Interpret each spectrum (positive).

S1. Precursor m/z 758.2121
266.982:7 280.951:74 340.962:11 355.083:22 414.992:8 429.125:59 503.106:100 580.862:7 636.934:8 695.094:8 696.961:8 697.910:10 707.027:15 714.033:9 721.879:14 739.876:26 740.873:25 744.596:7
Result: Tentative formulas, best first: C32H40NO20+ (score 0.20, explains 49%). RT 142 s.

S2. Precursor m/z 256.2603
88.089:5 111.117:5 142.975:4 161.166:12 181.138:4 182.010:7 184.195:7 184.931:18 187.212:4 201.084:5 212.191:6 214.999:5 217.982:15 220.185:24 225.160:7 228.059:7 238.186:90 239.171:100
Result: Unknown. RT 215 s.

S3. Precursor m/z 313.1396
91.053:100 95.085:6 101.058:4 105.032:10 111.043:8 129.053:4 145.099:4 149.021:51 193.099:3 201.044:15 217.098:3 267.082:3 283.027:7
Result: Tentative composition C14H21N2O6+. The call may need more than this one scan. RT 781 s.

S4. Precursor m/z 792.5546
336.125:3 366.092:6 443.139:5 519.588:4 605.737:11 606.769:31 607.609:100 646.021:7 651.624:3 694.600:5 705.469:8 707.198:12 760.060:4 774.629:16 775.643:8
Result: Tentative composition C45H79NO8P+. RT 940 s.

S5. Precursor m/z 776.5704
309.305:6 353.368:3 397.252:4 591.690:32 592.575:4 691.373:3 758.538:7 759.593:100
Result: Tentative composition C38H82NO14+. This scan alone may not settle the call. Much of the strong signal is not assigned to this ion. RT 1046 s.

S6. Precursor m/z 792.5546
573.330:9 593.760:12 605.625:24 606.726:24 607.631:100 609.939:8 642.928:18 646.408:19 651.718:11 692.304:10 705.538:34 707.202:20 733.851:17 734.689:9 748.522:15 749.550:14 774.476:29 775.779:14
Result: Tentative composition C45H79NO8P+. Much of the strong signal is not assigned to this ion. RT 1089 s.

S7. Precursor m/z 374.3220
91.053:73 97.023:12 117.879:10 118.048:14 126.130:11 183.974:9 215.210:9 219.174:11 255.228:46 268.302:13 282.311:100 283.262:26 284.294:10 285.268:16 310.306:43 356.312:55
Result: Precursor loses H2O to 356.312, CH2O2 + H2O to 310.306. RT 1578 s.

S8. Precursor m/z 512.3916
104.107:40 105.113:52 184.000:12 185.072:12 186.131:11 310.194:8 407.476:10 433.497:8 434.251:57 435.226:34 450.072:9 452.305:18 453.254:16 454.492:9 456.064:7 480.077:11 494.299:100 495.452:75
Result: Fragments with one fitting formula: 105.113 C3H13N4+, 104.107 C5H14NO+. Often a marker: 104.107 (choline); isomers are possible. RT 1601 s.

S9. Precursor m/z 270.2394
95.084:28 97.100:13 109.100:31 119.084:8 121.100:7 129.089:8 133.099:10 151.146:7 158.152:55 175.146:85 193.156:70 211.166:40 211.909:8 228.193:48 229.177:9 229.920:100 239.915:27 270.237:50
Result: Precursor loses C3H6 to 228.193, C3H9N to 211.166. RT 1620 s.

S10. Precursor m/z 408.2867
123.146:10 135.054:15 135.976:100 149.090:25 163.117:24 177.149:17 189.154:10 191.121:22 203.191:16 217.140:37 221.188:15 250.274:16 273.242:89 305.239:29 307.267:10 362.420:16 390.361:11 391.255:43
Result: Unknown. RT 1702 s.

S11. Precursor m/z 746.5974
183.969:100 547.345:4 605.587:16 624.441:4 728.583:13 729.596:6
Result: Tentative formulas, best first: C42H84NO7S+ (score 0.12, explains 61%). RT 1927 s.

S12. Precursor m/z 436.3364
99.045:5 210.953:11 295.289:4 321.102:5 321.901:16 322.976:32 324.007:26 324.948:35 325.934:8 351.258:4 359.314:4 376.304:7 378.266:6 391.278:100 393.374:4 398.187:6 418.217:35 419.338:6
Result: Precursor loses C2H7N to 391.278. Fragments with one fitting formula: 99.045 C5H7O2+. RT 1969 s.

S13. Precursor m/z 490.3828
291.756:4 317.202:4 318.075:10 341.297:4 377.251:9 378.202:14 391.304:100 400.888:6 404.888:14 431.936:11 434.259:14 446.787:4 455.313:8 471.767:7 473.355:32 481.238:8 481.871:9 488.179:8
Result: Precursor loses NH3 to 473.355. Tentative formulas, best first: C29H52N3OS+ (score 0.12, explains 32%). RT 1991 s.

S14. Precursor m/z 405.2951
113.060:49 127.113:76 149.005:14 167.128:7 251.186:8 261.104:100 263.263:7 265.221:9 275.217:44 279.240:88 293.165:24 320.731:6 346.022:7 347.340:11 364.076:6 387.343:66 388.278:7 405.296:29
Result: Fragments with one fitting formula: 167.128 C8H15N4+, 113.060 C6H9O2+. RT 2069 s.

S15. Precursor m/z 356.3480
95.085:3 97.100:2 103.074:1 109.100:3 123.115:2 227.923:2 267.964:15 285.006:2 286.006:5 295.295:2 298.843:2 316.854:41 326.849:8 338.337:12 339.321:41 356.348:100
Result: Precursor loses NH3 to 339.321, H2O to 338.337. RT 2160 s.

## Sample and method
Species: Homo sapiens
Mass spectrometer: LTQ Orbitrap Velos
Treatment: mock infection
Strain: Calu-3
Extract: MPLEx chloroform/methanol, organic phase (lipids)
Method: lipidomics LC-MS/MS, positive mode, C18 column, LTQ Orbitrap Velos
Material: cultured lung cells, lipid extract
Time: 48 h
Title: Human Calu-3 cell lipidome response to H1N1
Tags: omics, lipidomics, H7N9
